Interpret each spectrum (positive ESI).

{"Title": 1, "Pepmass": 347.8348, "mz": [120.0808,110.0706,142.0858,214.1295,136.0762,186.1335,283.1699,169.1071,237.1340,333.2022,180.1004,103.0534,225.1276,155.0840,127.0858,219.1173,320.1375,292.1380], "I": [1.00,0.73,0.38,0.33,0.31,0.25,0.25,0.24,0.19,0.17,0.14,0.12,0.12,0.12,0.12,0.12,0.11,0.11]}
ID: Small ions: 142.0858 C7H12NO2+, 120.0808 C8H10N+, 110.0706 C5H8N3+, 103.0534 C8H7+. Possible markers: 120.0808 (phenylalanine immonium), 110.0706 (histidine immonium). No confident formula. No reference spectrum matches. It comes off at 3.8 min.

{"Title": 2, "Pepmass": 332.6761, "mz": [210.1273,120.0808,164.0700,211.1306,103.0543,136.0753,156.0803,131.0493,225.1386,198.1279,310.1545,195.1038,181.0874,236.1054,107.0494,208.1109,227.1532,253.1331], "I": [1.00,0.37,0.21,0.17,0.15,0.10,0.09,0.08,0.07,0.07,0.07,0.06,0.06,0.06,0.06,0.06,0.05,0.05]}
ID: Small ions: 120.0808 C8H10N+, 107.0494 C7H7O+, 103.0543 C8H7+. Possible markers: 120.0808 (phenylalanine immonium). No confident formula. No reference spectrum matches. It comes off at 3.8 min.

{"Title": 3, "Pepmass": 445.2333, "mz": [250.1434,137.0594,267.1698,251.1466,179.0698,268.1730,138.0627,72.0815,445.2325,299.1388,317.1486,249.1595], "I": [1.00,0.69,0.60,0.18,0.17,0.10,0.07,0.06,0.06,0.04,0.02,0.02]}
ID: [M+H]+ of C24H32N2O6; best candidate, uncertain: JBIR-94, COc1cc(CCC(=O)NCCCCNC(=O)CCc2ccc(O)c(OC)c2)ccc1O. Class: Phenols. Estimated probability 0.67. It comes off at 3.9 min.
Fragment ions: 72.0815 C4H10N+; 137.0594 C8H9O2+; 179.0698 C10H11O3+; 250.1434 C14H20NO3+; 267.1698 C14H23N2O3+; 445.2325 C24H33N2O6+ precursor
Possible structures for C24H32N2O6 [M+H]+ (probability): JBIR-94, COc1cc(CCC(=O)NCCCCNC(=O)CCc2ccc(O)c(OC)c2)ccc1O 67%; not listed 33%

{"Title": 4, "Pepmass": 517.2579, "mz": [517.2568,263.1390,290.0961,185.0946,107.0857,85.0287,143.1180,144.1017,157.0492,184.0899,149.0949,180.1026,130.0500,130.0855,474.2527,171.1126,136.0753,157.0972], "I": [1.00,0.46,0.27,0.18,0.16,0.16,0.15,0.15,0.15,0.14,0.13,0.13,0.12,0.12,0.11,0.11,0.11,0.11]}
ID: Mass differences fit HNCO to 474.2527. Small ions: 171.1126 C8H15N2O2+, 157.0972 C7H13N2O2+, 157.0492 C7H9O4+, 144.1017 C7H14NO2+, 143.1180 C7H15N2O+, 136.0753 C8H10NO+, 130.0500 C5H8NO3+, 107.0857 C8H11+, 85.0287 C4H5O2+. Possible markers: 136.0753 (tyrosine immonium). No confident formula. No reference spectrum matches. It comes off at 3.6 min.

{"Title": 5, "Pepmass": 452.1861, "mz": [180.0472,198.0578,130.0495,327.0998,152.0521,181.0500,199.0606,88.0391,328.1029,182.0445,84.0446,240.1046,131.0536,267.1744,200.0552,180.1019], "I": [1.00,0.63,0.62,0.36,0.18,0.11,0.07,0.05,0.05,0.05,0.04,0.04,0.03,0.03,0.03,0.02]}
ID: Small ions: 130.0495 C5H8NO3+, 88.0391 C3H6NO2+. No confident formula. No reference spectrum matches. It comes off at 4.1 min.

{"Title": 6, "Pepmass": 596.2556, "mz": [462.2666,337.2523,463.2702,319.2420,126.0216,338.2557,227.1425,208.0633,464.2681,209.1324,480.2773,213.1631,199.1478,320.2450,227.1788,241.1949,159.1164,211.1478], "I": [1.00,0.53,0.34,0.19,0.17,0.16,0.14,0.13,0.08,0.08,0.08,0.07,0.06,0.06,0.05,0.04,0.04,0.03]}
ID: Composition C26H46NO10S2+; not identified further. Class: Steroids and steroid derivatives. Estimated probability 0.97. It comes off at 3.9 min.
Fragment ions: 126.0216 C2H8NO3S+; 159.1164 C12H15+; 199.1478 C15H19+; 208.0633 C7H14NO4S+; 209.1324 C16H17+; 213.1631 C16H21+; 227.1425 C16H19O+; 227.1788 C17H23+; 241.1949 C18H25+; 319.2420 C24H31+; 337.2523 C24H33O+; 464.2681 C22H42NO7S+; 480.2773 C22H42NO10+

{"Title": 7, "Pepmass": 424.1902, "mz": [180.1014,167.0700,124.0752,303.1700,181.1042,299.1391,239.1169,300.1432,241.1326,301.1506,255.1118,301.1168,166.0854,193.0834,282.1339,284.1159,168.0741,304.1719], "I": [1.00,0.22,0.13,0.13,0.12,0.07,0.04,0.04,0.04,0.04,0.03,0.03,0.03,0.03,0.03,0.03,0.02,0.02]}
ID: Small ions: 167.0700 C9H11O3+, 124.0752 C7H10NO+. Formula candidates: C20H30N3O5S+ (score 0.12, explains 90%). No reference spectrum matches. It comes off at 3.7 min.

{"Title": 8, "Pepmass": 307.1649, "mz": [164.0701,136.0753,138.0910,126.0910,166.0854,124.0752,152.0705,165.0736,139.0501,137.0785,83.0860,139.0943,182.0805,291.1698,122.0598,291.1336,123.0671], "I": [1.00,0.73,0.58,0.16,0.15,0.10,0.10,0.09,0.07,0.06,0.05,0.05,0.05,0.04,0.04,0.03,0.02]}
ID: Composition C16H23N2O4+; not identified further. A better scan would help confirm this. Estimated probability 0.93. It comes off at 3.6 min.
Fragment ions: 83.0860 C6H11+; 122.0598 C7H8NO+; 124.0752 C7H10NO+; 126.0910 C7H12NO+; 136.0753 C8H10NO+; 138.0910 C8H12NO+; 139.0501 C6H7N2O2+; 152.0705 C8H10NO2+; 164.0701 C9H10NO2+; 166.0854 C9H12NO2+; 182.0805 C9H12NO3+

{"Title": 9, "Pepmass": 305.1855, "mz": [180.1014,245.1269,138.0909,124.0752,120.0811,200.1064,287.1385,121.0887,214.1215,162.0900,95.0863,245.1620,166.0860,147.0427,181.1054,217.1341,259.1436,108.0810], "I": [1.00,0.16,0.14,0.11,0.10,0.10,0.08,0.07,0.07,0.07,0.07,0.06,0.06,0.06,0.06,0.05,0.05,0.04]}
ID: Best ion formula, uncertain: C17H25N2O3+. Estimated probability 0.54. It comes off at 3.9 min.
Fragment ions: 95.0863 C7H11+; 108.0810 C7H10N+; 120.0811 C8H10N+; 124.0752 C7H10NO+; 138.0909 C8H12NO+; 162.0900 C10H12NO+; 166.0860 C9H12NO2+; 180.1014 C10H14NO2+; 200.1064 C13H14NO+; 214.1215 C14H16NO+ (C3H9NO2 lost); 245.1269 C14H17N2O2+ (C3H8O lost); 259.1436 C15H19N2O2+ (C2H6O lost)

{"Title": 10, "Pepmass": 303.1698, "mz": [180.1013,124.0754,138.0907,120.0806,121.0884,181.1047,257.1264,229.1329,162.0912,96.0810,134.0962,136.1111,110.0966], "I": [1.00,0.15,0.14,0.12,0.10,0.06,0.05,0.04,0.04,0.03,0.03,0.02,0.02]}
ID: Best ion formula, uncertain: C17H23N2O3+. Estimated probability 0.53. It comes off at 3.7 min.
Fragment ions: 120.0806 C8H10N+; 124.0754 C7H10NO+; 138.0907 C8H12NO+; 180.1013 C10H14NO2+

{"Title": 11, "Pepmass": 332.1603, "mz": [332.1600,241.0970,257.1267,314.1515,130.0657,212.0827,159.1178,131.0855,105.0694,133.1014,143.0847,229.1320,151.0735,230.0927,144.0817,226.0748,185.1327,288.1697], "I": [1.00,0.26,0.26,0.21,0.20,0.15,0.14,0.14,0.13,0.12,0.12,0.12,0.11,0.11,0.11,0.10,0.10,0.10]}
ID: Best ion formula, uncertain: C17H22N3O4+. The call may need more than this one scan. Estimated probability 0.71. It comes off at 4.0 min.
Fragment ions: 105.0694 C8H9+; 130.0657 C9H8N+; 131.0855 C10H11+; 133.1014 C10H13+; 143.0847 C11H11+; 151.0735 C7H9N3O+•; 185.1327 C14H17+; 212.0827 C14H12O2+•; 230.0927 C12H12N3O2+; 241.0970 C14H13N2O2+ (C3H9NO2 lost); 288.1697 C16H22N3O2+ (CO2 lost); 332.1600 C17H22N3O4+ precursor

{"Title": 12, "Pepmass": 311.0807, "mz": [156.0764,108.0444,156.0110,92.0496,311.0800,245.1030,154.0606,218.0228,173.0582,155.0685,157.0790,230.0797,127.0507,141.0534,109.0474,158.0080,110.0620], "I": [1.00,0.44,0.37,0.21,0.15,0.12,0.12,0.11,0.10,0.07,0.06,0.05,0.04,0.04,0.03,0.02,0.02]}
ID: [M+H]+ of C12H14N4O4S, probably Sulfadimethoxine, COc1cc(NS(=O)(=O)c2ccc(N)cc2)nc(OC)n1. Class: Benzene and substituted derivatives. Estimated probability 0.79. It comes off at 4.0 min.
Fragment ions: 92.0496 C6H6N+; 108.0444 C6H6NO+; 127.0507 C5H7N2O2+; 154.0606 C6H8N3O2+; 156.0110 C6H6NO2S+; 156.0764 C6H10N3O2+; 173.0582 C9H7N3O+•; 218.0228 C6H8N3O4S+ (C6H7N lost); 245.1030 C12H13N4O2+ (H2O2S lost); 311.0800 C12H15N4O4S+ precursor
Possible structures for C12H14N4O4S [M+H]+ (probability): Sulfadimethoxine, COc1cc(NS(=O)(=O)c2ccc(N)cc2)nc(OC)n1 79%; sulphamoprine, COc1cc(OC)nc(NS(=O)(=O)c2ccc(N)cc2)n1 9%; Sulfadoxine, COc1ncnc(NS(=O)(=O)c2ccc(N)cc2)c1OC 5%; not listed 7%

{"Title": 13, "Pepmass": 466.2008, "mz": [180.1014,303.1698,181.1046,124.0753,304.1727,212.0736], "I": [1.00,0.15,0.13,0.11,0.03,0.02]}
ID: Small ions: 124.0753 C7H10NO+. Formula candidates: C22H32N3O6S+ (score 0.36, explains 92%). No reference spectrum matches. It comes off at 4.1 min.

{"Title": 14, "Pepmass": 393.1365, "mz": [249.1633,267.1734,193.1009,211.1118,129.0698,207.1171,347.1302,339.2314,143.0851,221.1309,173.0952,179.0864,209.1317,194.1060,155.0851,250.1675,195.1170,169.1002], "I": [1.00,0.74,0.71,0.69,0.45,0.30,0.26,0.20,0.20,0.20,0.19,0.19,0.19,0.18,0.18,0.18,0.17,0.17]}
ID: Mass differences fit CH2O2 to 347.1302. Small ions: 169.1002 C13H13+, 155.0851 C12H11+, 143.0851 C11H11+, 129.0698 C10H9+. No confident formula. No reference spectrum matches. It comes off at 4.1 min.

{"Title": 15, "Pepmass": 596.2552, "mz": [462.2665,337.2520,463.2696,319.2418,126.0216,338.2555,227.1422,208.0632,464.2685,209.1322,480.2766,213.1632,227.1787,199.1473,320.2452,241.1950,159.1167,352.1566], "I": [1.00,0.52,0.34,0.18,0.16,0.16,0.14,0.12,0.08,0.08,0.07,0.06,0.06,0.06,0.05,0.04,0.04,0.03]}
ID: Composition C26H46NO10S2+; not identified further. Class: Steroids and steroid derivatives. Estimated probability 0.97. It comes off at 3.9 min.
Fragment ions: 126.0216 C2H8NO3S+; 159.1167 C12H15+; 199.1473 C15H19+; 208.0632 C7H14NO4S+; 209.1322 C16H17+; 213.1632 C16H21+; 227.1422 C16H19O+; 227.1787 C17H23+; 241.1950 C18H25+; 319.2418 C24H31+; 337.2520 C24H33O+

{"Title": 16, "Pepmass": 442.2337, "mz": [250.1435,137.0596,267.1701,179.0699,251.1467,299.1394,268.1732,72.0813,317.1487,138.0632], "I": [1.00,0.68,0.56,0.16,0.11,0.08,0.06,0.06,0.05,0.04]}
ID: Best ion formula, uncertain: C24H32N3O5+. Estimated probability 0.85. It comes off at 3.9 min.
Fragment ions: 72.0813 C4H10N+; 137.0596 C8H9O2+; 179.0699 C10H11O3+; 250.1435 C14H20NO3+; 267.1701 C14H23N2O3+; 299.1394 C17H19N2O3+; 317.1487 C17H21N2O4+

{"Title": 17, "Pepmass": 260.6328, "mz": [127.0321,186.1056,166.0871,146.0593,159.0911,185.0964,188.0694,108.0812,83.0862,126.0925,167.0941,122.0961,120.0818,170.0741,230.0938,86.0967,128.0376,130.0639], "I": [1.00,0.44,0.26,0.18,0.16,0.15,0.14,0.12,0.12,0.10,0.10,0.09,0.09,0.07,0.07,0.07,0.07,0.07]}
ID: No confident formula. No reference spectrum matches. It comes off at 3.7 min.

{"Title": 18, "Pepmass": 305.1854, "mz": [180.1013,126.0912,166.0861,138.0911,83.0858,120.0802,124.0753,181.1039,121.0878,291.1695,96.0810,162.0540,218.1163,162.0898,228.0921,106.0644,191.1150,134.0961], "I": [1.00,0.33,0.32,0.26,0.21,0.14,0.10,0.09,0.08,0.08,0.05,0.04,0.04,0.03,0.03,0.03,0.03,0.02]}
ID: Best ion formula, uncertain: C17H25N2O3+. Estimated probability 0.54. It comes off at 3.7 min.
Fragment ions: 83.0858 C6H11+; 96.0810 C6H10N+; 120.0802 C8H10N+; 124.0753 C7H10NO+; 126.0912 C7H12NO+; 138.0911 C8H12NO+; 162.0540 C9H8NO2+; 166.0861 C9H12NO2+; 180.1013 C10H14NO2+; 291.1695 C16H23N2O3+ (CH2 lost)

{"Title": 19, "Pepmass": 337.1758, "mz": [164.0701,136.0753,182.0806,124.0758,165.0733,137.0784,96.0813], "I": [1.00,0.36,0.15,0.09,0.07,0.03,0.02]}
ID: Best ion formula, uncertain: C17H25N2O5+. Estimated probability 0.54. It comes off at 3.8 min.
Fragment ions: 124.0758 C7H10NO+; 136.0753 C8H10NO+; 164.0701 C9H10NO2+; 182.0806 C9H12NO3+

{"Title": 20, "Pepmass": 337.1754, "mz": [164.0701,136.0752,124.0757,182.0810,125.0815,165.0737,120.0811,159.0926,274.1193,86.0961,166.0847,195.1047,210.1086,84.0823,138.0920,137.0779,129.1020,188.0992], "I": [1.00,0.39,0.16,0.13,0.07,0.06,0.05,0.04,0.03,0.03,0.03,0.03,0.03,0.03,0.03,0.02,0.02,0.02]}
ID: Best ion formula, uncertain: C17H25N2O5+. Estimated probability 0.54. It comes off at 3.8 min.
Fragment ions: 120.0811 C8H10N+; 124.0757 C7H10NO+; 136.0752 C8H10NO+; 164.0701 C9H10NO2+; 182.0810 C9H12NO3+

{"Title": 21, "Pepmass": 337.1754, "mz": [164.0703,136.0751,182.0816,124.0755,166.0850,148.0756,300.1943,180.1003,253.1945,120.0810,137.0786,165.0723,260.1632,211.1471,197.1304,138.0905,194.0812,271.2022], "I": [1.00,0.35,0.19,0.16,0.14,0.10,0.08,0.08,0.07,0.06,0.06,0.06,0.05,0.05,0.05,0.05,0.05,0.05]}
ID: Small ions: 136.0751 C8H10NO+, 124.0755 C7H10NO+, 120.0810 C8H10N+. Possible markers: 136.0751 (tyrosine immonium). No confident formula. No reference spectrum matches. It comes off at 3.7 min.

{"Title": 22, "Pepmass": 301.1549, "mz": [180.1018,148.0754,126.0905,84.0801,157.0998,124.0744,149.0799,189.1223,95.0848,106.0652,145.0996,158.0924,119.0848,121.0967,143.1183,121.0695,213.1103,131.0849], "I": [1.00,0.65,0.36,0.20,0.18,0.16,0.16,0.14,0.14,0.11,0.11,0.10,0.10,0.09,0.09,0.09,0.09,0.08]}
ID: Best ion formula, uncertain: C17H21N2O3+. Estimated probability 0.52. It comes off at 4.0 min.
Fragment ions: 84.0801 C5H10N+; 95.0848 C7H11+; 106.0652 C7H8N+; 119.0848 C9H11+; 121.0967 C4H13N2O2+; 124.0744 C7H10NO+; 126.0905 C7H12NO+; 131.0849 C10H11+; 143.1183 C7H15N2O+; 148.0754 C9H10NO+; 180.1018 C10H14NO2+

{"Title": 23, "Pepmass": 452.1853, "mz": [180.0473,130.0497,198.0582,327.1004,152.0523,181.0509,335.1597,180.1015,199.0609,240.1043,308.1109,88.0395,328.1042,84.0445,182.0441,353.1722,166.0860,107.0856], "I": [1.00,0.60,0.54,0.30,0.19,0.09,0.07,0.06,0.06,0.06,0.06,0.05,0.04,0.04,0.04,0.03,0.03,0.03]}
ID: Small ions: 130.0497 C5H8NO3+, 88.0395 C3H6NO2+. Formula candidates: C21H30N3O6S+ (score 0.09, explains 87%). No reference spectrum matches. It comes off at 4.1 min.

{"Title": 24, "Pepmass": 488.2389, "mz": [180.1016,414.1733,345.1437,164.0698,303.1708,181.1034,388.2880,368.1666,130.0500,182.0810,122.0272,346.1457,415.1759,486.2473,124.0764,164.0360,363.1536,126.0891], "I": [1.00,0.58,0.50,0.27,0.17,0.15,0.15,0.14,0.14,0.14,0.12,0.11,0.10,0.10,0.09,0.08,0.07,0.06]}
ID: Small ions: 130.0500 C5H8NO3+. No confident formula. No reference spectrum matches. It comes off at 4.0 min.

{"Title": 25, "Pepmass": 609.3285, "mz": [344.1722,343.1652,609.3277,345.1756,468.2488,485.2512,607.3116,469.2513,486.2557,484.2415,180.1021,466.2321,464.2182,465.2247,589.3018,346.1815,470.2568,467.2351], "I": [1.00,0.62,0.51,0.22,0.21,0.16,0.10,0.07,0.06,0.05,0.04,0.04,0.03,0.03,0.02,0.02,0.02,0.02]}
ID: Best ion formula, uncertain: C33H45N4O7+. Class: Tetrapyrroles and derivatives. Estimated probability 0.79. It comes off at 4.1 min.
Fragment ions: 180.1021 C10H14NO2+; 343.1652 C19H23N2O4+; 344.1722 C19H24N2O4+•; 466.2321 C26H32N3O5+; 468.2488 C26H34N3O5+; 484.2415 C26H34N3O6+; 485.2512 C28H37O7+; 609.3277 C33H45N4O7+ precursor

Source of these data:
Organism: Mus musculus
Acquired on: maXis
Study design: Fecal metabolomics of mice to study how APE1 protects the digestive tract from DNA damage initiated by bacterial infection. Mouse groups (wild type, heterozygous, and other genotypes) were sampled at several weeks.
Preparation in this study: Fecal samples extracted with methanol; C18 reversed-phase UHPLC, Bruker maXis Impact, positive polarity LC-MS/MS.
Extract: methanol
Method: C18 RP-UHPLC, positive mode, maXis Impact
Material: feces
Study: SEED Mouse Fecal
MassIVE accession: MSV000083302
